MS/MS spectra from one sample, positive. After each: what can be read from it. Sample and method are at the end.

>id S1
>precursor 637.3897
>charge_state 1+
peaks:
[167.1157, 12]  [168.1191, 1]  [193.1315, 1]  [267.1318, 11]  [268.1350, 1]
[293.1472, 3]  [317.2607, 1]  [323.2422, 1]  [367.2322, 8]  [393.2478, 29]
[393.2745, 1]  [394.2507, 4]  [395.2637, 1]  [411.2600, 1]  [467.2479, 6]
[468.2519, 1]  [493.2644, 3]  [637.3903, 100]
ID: [M+H]+ of C31H52N6O8; a weak lead is legonoxamine A, NCCCCCN(O)C(=O)CCC(=O)NCCCCCN(O)C(=O)CCC(=O)NCCCCCN(O)C(=O)Cc1ccccc1 or something close to it. This scan alone may not settle the call. (p = 0.51). Retention 3.2 min.
Fragment ions: 323.2422: C16H35O6+ | 367.2322: C17H35O8+ | 393.2478: C19H37O8+ | 493.2644: C24H37N4O7+ | 637.3903: C31H53N6O8+ (precursor)
Structure candidates for C31H52N6O8 [M+H]+, most likely first: legonoxamine A, NCCCCCN(O)C(=O)CCC(=O)NCCCCCN(O)C(=O)CCC(=O)NCCCCCN(O)C(=O)Cc1ccccc1 (30%) | not listed (70%)

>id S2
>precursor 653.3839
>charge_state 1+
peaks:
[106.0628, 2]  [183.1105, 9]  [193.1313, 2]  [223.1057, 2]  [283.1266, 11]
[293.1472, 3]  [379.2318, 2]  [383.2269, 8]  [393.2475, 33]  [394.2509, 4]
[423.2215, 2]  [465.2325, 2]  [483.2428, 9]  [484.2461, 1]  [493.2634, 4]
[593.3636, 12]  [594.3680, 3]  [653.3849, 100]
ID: [M+Na]+ of C29H54N6O9; a weak lead is CCCC(=O)NCCCCCN(O)C(=O)CCC(=O)NCCCCCN(O)C(=O)CCC(=O)NCCCCCN(O)C(C)=O or something close to it. Class: Fatty Acyls. (p = 0.52). Retention 3.3 min.
Fragment ions: 106.0628: C5H9NNa+ | 183.1105: C7H16N2NaO2+ | 193.1313: C9H18N2NaO+ | 223.1057: C9H16N2NaO3+ | 283.1266: C11H20N2NaO5+ | 293.1472: C13H22N2NaO4+ | 483.2428: C20H36N4NaO8+ | 593.3636: C27H50N6NaO7+ | 653.3849: C29H54N6NaO9+ (precursor)
Structure candidates for C29H54N6O9 [M+Na]+, most likely first: CC(=O)N(O)CCCCCNC(=O)CCC(=O)N(O)CCCCCNC(=O)CCC(=O)N(O)CCCCCNC(=O)C(C)C (30%) | CCCC(=O)NCCCCCN(O)C(=O)CCC(=O)NCCCCCN(O)C(=O)CCC(=O)NCCCCCN(O)C(C)=O (29%) | not listed (41%)

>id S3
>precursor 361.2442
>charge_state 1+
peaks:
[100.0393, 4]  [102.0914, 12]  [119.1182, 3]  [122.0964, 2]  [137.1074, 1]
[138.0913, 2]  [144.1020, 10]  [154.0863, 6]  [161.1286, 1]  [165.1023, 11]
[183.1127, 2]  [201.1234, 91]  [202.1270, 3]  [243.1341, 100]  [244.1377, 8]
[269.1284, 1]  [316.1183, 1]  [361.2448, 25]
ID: [M+H]+ of C16H32N4O5; a weak lead is CC(=O)N(O)CCCCCNC(=O)CCC(=O)N(O)CCCCCN or something close to it. Class: Fatty Acyls. (p = 0.53). Retention 3.3 min.
Fragment ions: 100.0393: C4H6NO2+ | 102.0914: C5H12NO+ | 144.1020: C7H14NO2+ | 154.0863: C8H12NO2+ | 165.1023: C9H13N2O+ | 201.1234: C9H17N2O3+ | 243.1341: C11H19N2O4+ | 361.2448: C16H33N4O5+ (precursor)
Structure candidates for C16H32N4O5 [M+H]+, most likely first: CC(=O)N(O)CCCCCNC(=O)CCC(=O)N(O)CCCCCN (44%) | not listed (56%)

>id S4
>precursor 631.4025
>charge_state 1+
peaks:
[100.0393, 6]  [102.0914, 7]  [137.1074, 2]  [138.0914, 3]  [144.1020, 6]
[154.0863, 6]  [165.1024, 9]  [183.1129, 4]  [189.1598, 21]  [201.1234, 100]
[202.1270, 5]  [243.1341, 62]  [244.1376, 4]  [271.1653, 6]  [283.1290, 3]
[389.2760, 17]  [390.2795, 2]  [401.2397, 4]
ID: [M+H]+ of C29H54N6O9; a weak lead is CCCC(=O)NCCCCCN(O)C(=O)CCC(=O)NCCCCCN(O)C(=O)CCC(=O)NCCCCCN(O)C(C)=O or something close to it. Class: Fatty Acyls. (p = 0.53). Retention 3.3 min.
Fragment ions: 100.0393: C4H6NO2+ | 102.0914: C5H12NO+ | 144.1020: C7H14NO2+ | 154.0863: C8H12NO2+ | 165.1024: C9H13N2O+ | 183.1129: C9H15N2O2+ | 189.1598: C9H21N2O2+ | 201.1234: C9H17N2O3+ | 243.1341: C11H19N2O4+ | 271.1653: C13H23N2O4+ | 389.2760: C18H37N4O5+
Structure candidates for C29H54N6O9 [M+H]+, most likely first: CC(=O)N(O)CCCCCNC(=O)CCC(=O)N(O)CCCCCNC(=O)CCC(=O)N(O)CCCCCNC(=O)C(C)C (30%) | CCCC(=O)NCCCCCN(O)C(=O)CCC(=O)NCCCCCN(O)C(=O)CCC(=O)NCCCCCN(O)C(C)=O (29%) | not listed (41%)

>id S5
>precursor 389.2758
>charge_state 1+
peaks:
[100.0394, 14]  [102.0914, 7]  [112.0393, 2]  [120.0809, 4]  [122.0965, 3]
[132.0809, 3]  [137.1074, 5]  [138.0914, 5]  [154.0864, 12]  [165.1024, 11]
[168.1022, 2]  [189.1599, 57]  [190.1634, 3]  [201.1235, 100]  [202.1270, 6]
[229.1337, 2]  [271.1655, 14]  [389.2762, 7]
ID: [M+H]+ of C18H36N4O5; a weak lead is CCCC(=O)N(O)CCCCCNC(=O)CCC(=O)N(O)CCCCCN or something close to it. Class: Fatty Acyls. (p = 0.52). Retention 3.3 min.
Fragment ions: 100.0394: C4H6NO2+ | 102.0914: C5H12NO+ | 137.1074: C8H13N2+ | 138.0914: C8H12NO+ | 154.0864: C8H12NO2+ | 165.1024: C9H13N2O+ | 189.1599: C9H21N2O2+ | 201.1235: C9H17N2O3+ | 271.1655: C13H23N2O4+ | 389.2762: C18H37N4O5+ (precursor)
Structure candidates for C18H36N4O5 [M+H]+, most likely first: CCCC(=O)N(O)CCCCCNC(=O)CCC(=O)N(O)CCCCCN (47%) | not listed (53%)

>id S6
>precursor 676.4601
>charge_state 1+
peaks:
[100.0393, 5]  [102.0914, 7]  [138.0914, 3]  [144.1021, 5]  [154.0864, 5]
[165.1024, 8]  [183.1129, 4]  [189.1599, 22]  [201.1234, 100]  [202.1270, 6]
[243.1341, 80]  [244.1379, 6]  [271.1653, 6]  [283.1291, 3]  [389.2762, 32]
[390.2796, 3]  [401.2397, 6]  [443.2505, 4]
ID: Ion C31H62N7O9+, likely [M+NH4]+ of C31H58N6O9; structure open. (p = 0.80). Retention 3.3 min.
Fragment ions: 100.0393: C4H6NO2+ | 102.0914: C5H12NO+ | 144.1021: C7H14NO2+ | 154.0864: C8H12NO2+ | 165.1024: C9H13N2O+ | 183.1129: C9H15N2O2+ | 189.1599: C9H21N2O2+ | 201.1234: C9H17N2O3+ | 243.1341: C11H19N2O4+ | 271.1653: C13H23N2O4+ | 389.2762: C18H37N4O5+ | 401.2397: C18H33N4O6+ | 443.2505: C20H35N4O7+
Structure candidates for C31H58N6O9 [M+NH4]+, most likely first: CCCC(=O)N(O)CCCCCNC(=O)CCC(=O)N(O)CCCCCNC(=O)CCC(=O)N(O)CCCCCNC(=O)C(C)C (in silico) (15%) | CCCCCC(=O)NCCCCCN(O)C(=O)CCC(=O)NCCCCCN(O)C(=O)CCC(=O)NCCCCCN(O)C(C)=O (4%) | CCCC(=O)NCCCCCN(O)C(=O)CCC(=O)NCCCCCN(O)C(=O)CCC(=O)NCCCCCN(O)C(=O)CCC (in silico) (4%) | not listed (77%)

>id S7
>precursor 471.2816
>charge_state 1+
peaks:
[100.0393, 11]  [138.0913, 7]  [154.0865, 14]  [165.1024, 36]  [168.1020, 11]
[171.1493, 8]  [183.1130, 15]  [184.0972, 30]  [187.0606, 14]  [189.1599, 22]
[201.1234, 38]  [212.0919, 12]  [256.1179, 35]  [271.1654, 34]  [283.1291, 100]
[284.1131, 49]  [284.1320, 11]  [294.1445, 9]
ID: Tentative composition C22H39N4O7+. (p = 0.79). Retention 3.3 min.
Fragment ions: 100.0393: C4H6NO2+ | 138.0913: C8H12NO+ | 154.0865: C8H12NO2+ | 165.1024: C9H13N2O+ | 168.1020: C9H14NO2+ | 171.1493: C9H19N2O+ | 183.1130: C9H15N2O2+ | 184.0972: C9H14NO3+ | 187.0606: C8H11O5+ | 189.1599: C9H21N2O2+ | 201.1234: C9H17N2O3+ | 212.0919: C10H14NO4+ | 256.1179: C12H18NO5+ | 271.1654: C13H23N2O4+ | 283.1291: C13H19N2O5+ | 284.1131: C13H18NO6+ | 294.1445: C14H20N3O4+

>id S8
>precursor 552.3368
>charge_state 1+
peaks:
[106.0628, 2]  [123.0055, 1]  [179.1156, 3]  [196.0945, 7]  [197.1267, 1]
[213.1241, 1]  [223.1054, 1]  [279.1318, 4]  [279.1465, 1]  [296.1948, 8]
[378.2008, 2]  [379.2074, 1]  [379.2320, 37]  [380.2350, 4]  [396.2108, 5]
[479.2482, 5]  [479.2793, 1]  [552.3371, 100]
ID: Ion C25H47N5NaO7+, likely [M+Na]+ of C25H47N5O7; structure open. Class: Fatty Acyls. (p = 0.81). Retention 3.6 min.
Fragment ions: 106.0628: C5H9NNa+ | 179.1156: C8H16N2NaO+ | 196.0945: C8H15NNaO3+ | 279.1318: C12H20N2NaO4+ | 296.1948: C13H27N3NaO3+ | 378.2008: C17H29N3NaO5+ | 379.2320: C17H32N4NaO4+ | 396.2108: C17H31N3NaO6+ | 479.2482: C21H36N4NaO7+ | 552.3371: C25H47N5NaO7+ (precursor)

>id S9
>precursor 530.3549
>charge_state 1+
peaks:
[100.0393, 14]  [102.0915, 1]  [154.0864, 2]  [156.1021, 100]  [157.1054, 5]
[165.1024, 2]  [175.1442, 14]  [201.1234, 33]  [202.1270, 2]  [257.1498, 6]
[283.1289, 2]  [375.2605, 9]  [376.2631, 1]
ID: Ion C25H48N5O7+, likely [M+H]+ of C25H47N5O7; structure open. Another ion of the same compound would help confirm this. (p = 0.77). Retention 3.6 min.
Fragment ions: 100.0393: C4H6NO2+ | 156.1021: C8H14NO2+ | 175.1442: C8H19N2O2+ | 201.1234: C9H17N2O3+ | 257.1498: C12H21N2O4+ | 375.2605: C17H35N4O5+

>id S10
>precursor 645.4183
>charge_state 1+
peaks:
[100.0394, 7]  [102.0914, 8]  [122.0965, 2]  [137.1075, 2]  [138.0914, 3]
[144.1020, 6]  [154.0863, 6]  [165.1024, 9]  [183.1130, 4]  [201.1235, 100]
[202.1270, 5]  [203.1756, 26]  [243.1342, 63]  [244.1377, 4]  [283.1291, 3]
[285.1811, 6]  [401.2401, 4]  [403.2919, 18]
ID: [M+H]+ of C30H56N6O9; a weak lead is CC(=O)N(O)CCCCCNC(=O)CCC(=O)N(O)CCCCCNC(=O)CCC(=O)N(O)CCCCCNC(=O)CC(C)C or something close to it. Class: Fatty Acyls. (p = 0.51). Retention 3.6 min.
Fragment ions: 100.0394: C4H6NO2+ | 102.0914: C5H12NO+ | 144.1020: C7H14NO2+ | 154.0863: C8H12NO2+ | 165.1024: C9H13N2O+ | 183.1130: C9H15N2O2+ | 201.1235: C9H17N2O3+ | 203.1756: C10H23N2O2+ | 243.1342: C11H19N2O4+ | 285.1811: C14H25N2O4+ | 401.2401: C18H33N4O6+ | 403.2919: C19H39N4O5+
Structure candidates for C30H56N6O9 [M+H]+, most likely first: CC(=O)N(O)CCCCCNC(=O)CCC(=O)N(O)CCCCCNC(=O)CCC(=O)N(O)CCCCCNC(=O)CC(C)C (14%) | CCCCC(=O)NCCCCCN(O)C(=O)CCC(=O)NCCCCCN(O)C(=O)CCC(=O)NCCCCCN(O)C(C)=O (10%) | not listed (76%)

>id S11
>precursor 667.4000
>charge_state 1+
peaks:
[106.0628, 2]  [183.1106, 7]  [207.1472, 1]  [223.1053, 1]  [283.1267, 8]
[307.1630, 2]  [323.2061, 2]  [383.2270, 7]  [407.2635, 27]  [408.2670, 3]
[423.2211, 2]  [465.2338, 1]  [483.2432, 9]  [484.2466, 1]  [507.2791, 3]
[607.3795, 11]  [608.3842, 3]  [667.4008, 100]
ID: Tentative composition C30H56N6NaO9+. (p = 0.81). Retention 3.6 min.
Fragment ions: 106.0628: C5H9NNa+ | 183.1106: C7H16N2NaO2+ | 207.1472: C10H20N2NaO+ | 283.1267: C11H20N2NaO5+ | 307.1630: C14H24N2NaO4+ | 483.2432: C20H36N4NaO8+ | 607.3795: C28H52N6NaO7+ | 667.4008: C30H56N6NaO9+ (precursor)
Structure candidates for C30H56N6O9 [M+Na]+, most likely first: CC(=O)N(O)CCCCCNC(=O)CCC(=O)N(O)CCCCCNC(=O)CCC(=O)N(O)CCCCCNC(=O)CC(C)C (43%) | CCCCC(=O)NCCCCCN(O)C(=O)CCC(=O)NCCCCCN(O)C(=O)CCC(=O)NCCCCCN(O)C(C)=O (22%) | not listed (35%)

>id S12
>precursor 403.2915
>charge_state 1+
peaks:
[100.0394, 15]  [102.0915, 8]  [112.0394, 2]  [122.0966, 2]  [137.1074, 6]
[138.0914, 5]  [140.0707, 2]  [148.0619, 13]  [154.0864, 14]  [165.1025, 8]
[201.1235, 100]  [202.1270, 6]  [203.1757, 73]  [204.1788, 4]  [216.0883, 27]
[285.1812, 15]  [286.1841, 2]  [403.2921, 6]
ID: By mass alone: 165.1025 C9H13N2O+, 154.0864 C8H12NO2+, 148.0619 C6H6N5+, 137.1074 C8H13N2+, 102.0915 C5H12NO+, 100.0394 C4H6NO2+. Retention 3.6 min.

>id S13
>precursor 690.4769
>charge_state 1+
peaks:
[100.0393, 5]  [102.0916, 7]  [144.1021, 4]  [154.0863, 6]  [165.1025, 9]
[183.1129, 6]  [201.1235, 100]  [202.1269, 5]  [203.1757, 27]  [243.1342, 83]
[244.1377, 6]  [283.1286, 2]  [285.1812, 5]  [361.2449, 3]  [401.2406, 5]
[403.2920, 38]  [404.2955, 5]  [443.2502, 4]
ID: Tentative composition C32H64N7O9+. (p = 0.70). Retention 3.6 min.
Fragment ions: 100.0393: C4H6NO2+ | 102.0916: C5H12NO+ | 144.1021: C7H14NO2+ | 154.0863: C8H12NO2+ | 165.1025: C9H13N2O+ | 183.1129: C9H15N2O2+ | 201.1235: C9H17N2O3+ | 203.1757: C10H23N2O2+ | 243.1342: C11H19N2O4+ | 285.1812: C14H25N2O4+ | 401.2406: C18H33N4O6+ | 403.2920: C19H39N4O5+ | 443.2502: C20H35N4O7+

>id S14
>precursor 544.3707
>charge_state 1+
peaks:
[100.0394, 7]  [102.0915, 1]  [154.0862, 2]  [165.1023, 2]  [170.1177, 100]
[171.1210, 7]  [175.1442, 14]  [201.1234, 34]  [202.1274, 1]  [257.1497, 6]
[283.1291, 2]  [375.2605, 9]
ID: By mass alone: 170.1177 C9H16NO2+, 100.0394 C4H6NO2+. Retention 4.0 min.

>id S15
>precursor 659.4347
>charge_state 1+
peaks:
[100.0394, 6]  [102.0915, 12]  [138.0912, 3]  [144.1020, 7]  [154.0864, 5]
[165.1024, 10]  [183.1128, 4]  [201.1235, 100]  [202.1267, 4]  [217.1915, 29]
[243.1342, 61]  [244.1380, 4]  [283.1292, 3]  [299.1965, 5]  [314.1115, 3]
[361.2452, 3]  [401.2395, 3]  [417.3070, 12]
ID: [M+H]+ of C31H58N6O9; a weak lead is CCCCCC(=O)NCCCCCN(O)C(=O)CCC(=O)NCCCCCN(O)C(=O)CCC(=O)NCCCCCN(O)C(C)=O or something close to it. Class: Fatty Acyls. (p = 0.52). Retention 4.1 min.
Fragment ions: 100.0394: C4H6NO2+ | 102.0915: C5H12NO+ | 144.1020: C7H14NO2+ | 154.0864: C8H12NO2+ | 165.1024: C9H13N2O+ | 183.1128: C9H15N2O2+ | 201.1235: C9H17N2O3+ | 217.1915: C11H25N2O2+ | 243.1342: C11H19N2O4+ | 299.1965: C15H27N2O4+ | 417.3070: C20H41N4O5+
Structure candidates for C31H58N6O9 [M+H]+, most likely first: CCCCCC(=O)NCCCCCN(O)C(=O)CCC(=O)NCCCCCN(O)C(=O)CCC(=O)NCCCCCN(O)C(C)=O (36%) | not listed (64%)

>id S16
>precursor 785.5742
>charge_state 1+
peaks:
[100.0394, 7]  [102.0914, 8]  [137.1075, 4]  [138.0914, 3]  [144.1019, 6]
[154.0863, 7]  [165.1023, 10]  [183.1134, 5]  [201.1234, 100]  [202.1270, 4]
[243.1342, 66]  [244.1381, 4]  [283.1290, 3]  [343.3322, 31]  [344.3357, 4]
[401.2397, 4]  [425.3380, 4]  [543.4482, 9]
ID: Ion C40H77N6O9+, likely [M+H]+ of C40H76N6O9; structure open. (p = 0.80). Retention 7.3 min.
Fragment ions: 100.0394: C4H6NO2+ | 102.0914: C5H12NO+ | 144.1019: C7H14NO2+ | 154.0863: C8H12NO2+ | 165.1023: C9H13N2O+ | 183.1134: C9H15N2O2+ | 201.1234: C9H17N2O3+ | 243.1342: C11H19N2O4+ | 343.3322: C20H43N2O2+ | 543.4482: C29H59N4O5+

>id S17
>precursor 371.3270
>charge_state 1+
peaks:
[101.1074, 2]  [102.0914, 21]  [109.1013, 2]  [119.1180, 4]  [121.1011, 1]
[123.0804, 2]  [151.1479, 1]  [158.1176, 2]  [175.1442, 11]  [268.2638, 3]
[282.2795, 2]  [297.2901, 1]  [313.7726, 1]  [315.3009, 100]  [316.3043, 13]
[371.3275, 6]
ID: Tentative composition C21H43N2O3+. (p = 0.88). Retention 7.5 min.
Fragment ions: 102.0914: C5H12NO+ | 175.1442: C8H19N2O2+ | 315.3009: C18H39N2O2+ | 371.3275: C21H43N2O3+ (precursor)

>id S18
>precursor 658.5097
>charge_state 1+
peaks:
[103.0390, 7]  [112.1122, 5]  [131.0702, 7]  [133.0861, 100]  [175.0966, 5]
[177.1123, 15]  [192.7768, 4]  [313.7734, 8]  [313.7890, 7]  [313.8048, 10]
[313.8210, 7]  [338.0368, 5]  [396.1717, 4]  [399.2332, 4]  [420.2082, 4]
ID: Ion C33H72NO11+, likely [M+NH4]+ of C33H68O11; structure open. Class: Organooxygen compounds. (p = 0.90). Retention 8.0 min.
Fragment ions: 103.0390: C4H7O3+ | 131.0702: C6H11O3+ | 133.0861: C6H13O3+ | 175.0966: C8H15O4+ | 177.1123: C8H17O4+
Structure candidates for C33H68O11 [M+NH4]+, most likely first: CC(C)CCCCCCCCCCOCCOCCOCCOCCOCCOCCOCCOCCOCCOCCO (24%) | C13-Alcohol-10-ethoxylate, CCCCCCCCCCCCCOCCOCCOCCOCCOCCOCCOCCOCCOCCOCCO (20%) | not listed (56%)

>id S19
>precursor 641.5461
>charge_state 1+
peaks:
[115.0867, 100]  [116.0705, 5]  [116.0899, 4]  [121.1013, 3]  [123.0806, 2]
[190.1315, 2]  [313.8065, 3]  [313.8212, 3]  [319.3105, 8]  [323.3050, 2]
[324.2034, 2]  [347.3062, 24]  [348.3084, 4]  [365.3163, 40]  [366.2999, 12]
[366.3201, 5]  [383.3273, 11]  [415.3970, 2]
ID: Ion C37H73N2O6+, likely [M+H]+ of C37H72N2O6; structure open. Class: Carboxylic acids and derivatives. (p = 0.89). Retention 8.3 min.
Fragment ions: 115.0867: C5H11N2O+ | 116.0705: C5H10NO2+ | 319.3105: C21H39N2+ | 347.3062: C22H39N2O+ | 365.3163: C22H41N2O2+ | 366.2999: C22H40NO3+ | 383.3273: C22H43N2O3+
Structure candidates for C37H72N2O6 [M+H]+, most likely first: CC(C)CCCCCCCCCCCC(CC(=O)NC(CCCN)C(=O)O)OC(=O)CC(O)CCCCCCCCCC(C)C (in silico) (12%) | CC(C)CCCCCCCCCCCC(O)CC(=O)NC(CCCN)C(=O)OC(CCCCCCCCCC(C)C)CC(=O)O (in silico) (4%) | not listed (84%)

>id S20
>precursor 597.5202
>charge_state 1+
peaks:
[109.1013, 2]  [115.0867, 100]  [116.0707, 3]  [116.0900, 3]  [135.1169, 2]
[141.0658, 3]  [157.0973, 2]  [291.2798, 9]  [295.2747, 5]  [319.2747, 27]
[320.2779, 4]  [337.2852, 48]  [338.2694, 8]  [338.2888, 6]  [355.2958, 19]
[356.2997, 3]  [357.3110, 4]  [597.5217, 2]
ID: Ion C35H69N2O5+, likely [M+H]+ of C35H68N2O5; structure open. Class: Carboxylic acids and derivatives. (p = 0.99). Retention 8.4 min.
Fragment ions: 115.0867: C5H11N2O+ | 291.2798: C19H35N2+ | 295.2747: C18H35N2O+ | 319.2747: C20H35N2O+ | 337.2852: C20H37N2O2+ | 338.2694: C20H36NO3+ | 355.2958: C20H39N2O3+ | 597.5217: C35H69N2O5+ (precursor)
Structure candidates for C35H68N2O5 [M+H]+, most likely first: CCCCCCCCCCCCC(CC(=O)NC(CCCN)C(=O)O)OC(=O)CCCCCCCCCCCC(C)C (in silico) (7%) | CC(C)CCCCCCCCCCCC(=O)OC(CCCCCCCCCC(C)C)CC(=O)NC(CCCN)C(=O)O (in silico) (5%) | not listed (88%)

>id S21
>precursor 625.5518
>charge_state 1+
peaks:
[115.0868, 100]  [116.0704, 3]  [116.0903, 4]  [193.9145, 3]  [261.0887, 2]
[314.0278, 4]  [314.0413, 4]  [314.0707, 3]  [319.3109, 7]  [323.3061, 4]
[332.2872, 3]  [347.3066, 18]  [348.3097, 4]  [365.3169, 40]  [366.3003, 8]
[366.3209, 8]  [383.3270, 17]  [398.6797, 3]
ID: Ion C37H73N2O5+, likely [M+H]+ of C37H72N2O5; structure open. Class: Carboxylic acids and derivatives. (p = 0.95). Retention 9.6 min.
Fragment ions: 115.0868: C5H11N2O+ | 319.3109: C21H39N2+ | 365.3169: C22H41N2O2+ | 366.3003: C22H40NO3+ | 383.3270: C22H43N2O3+
Structure candidates for C37H72N2O5 [M+H]+, most likely first: Ornithine-containing lipid, CC(C)CCCCCCCCCCCC(=O)OC(CCCCCCCCCCCC(C)C)CC(=O)NC(CCCN)C(=O)O (19%) | CCCCCCCCCCCCCCC(CC(=O)NC(CCCN)C(=O)O)OC(=O)CCCCCCCCCCCC(C)C (in silico) (5%) | not listed (76%)

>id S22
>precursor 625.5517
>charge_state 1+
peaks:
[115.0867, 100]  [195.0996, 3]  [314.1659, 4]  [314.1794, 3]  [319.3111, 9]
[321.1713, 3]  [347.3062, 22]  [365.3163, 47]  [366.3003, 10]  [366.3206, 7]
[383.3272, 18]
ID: Ion C37H73N2O5+, likely [M+H]+ of C37H72N2O5; structure open. Class: Carboxylic acids and derivatives. (p = 0.96). Retention 10.1 min.
Fragment ions: 115.0867: C5H11N2O+ | 319.3111: C21H39N2+ | 365.3163: C22H41N2O2+ | 366.3003: C22H40NO3+ | 383.3272: C22H43N2O3+
Structure candidates for C37H72N2O5 [M+H]+, most likely first: Ornithine-containing lipid, CC(C)CCCCCCCCCCCC(=O)OC(CCCCCCCCCCCC(C)C)CC(=O)NC(CCCN)C(=O)O (19%) | CCCCCCCCCCCCCCC(CC(=O)NC(CCCN)C(=O)O)OC(=O)CCCCCCCCCCCC(C)C (in silico) (5%) | not listed (76%)

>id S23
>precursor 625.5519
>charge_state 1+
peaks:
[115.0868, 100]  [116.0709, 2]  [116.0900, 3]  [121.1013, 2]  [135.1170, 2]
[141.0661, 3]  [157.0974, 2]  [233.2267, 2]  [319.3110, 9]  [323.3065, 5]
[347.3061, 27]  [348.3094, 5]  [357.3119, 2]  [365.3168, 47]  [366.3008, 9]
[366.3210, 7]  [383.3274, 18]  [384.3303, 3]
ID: Ion C37H73N2O5+, likely [M+H]+ of C37H72N2O5; structure open. (p = 1.00). Retention 10.8 min.
Fragment ions: 115.0868: C5H11N2O+ | 319.3110: C21H39N2+ | 323.3065: C20H39N2O+ | 365.3168: C22H41N2O2+ | 366.3008: C22H40NO3+ | 383.3274: C22H43N2O3+
Structure candidates for C37H72N2O5 [M+H]+, most likely first: Ornithine-containing lipid, CC(C)CCCCCCCCCCCC(=O)OC(CCCCCCCCCCCC(C)C)CC(=O)NC(CCCN)C(=O)O (13%) | not listed (87%)

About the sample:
Source: Mucilaginibacter sp. YR332
MS platform: Q Exactive
Preparation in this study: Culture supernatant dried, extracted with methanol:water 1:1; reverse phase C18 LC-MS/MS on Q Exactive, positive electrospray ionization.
Medium: R2A
Method: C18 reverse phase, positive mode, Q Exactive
Extract: methanol-water (1:1)
Strain: Mucilaginibacter sp. YR332
Material: culture supernatant
Data set: Populus trees 153 microbial isolates
